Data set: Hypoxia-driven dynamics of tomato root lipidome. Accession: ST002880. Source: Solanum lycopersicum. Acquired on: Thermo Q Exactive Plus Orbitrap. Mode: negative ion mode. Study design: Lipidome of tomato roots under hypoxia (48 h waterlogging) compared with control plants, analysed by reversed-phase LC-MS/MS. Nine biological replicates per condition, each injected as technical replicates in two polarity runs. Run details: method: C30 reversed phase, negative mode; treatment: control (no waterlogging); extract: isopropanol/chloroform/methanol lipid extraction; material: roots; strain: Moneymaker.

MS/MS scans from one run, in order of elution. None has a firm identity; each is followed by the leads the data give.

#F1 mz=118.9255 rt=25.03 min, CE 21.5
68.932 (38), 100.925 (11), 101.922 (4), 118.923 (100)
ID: Likely inorganic or metal-containing ion. The spectrum may be mixed.

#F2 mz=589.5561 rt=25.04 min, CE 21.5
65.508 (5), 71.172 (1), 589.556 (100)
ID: Ion formula probably C39H73O3-. Another ion of the same compound would help confirm this.

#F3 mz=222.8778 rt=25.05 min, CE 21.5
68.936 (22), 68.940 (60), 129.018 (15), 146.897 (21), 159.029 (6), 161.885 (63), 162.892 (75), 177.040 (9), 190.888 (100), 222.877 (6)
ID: Likely inorganic or metal-containing ion.

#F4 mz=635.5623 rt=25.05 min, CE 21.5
65.508 (4), 69.250 (46), 589.557 (100, C39H73O3- (loss of CH2O2))
ID: Composition C40H75O5-; not identified further.

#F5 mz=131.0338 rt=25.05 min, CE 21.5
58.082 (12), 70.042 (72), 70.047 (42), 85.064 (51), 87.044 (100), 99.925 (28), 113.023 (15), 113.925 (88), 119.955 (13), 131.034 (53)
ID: Neutral losses: CO2 to 87.044. The spectrum may be mixed.

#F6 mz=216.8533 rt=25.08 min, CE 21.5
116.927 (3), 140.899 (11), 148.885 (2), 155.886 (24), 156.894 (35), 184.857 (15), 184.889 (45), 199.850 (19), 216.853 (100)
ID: Likely inorganic or metal-containing ion. The spectrum may be mixed.

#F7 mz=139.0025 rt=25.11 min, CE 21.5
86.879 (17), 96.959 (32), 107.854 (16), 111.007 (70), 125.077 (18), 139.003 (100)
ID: Likely inorganic or metal-containing ion. This scan alone may not settle the call. The spectrum may be mixed.

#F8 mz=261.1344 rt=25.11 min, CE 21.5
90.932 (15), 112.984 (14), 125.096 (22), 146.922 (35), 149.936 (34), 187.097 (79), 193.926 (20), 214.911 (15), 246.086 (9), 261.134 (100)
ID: Composition C12H21O6-; not identified further.
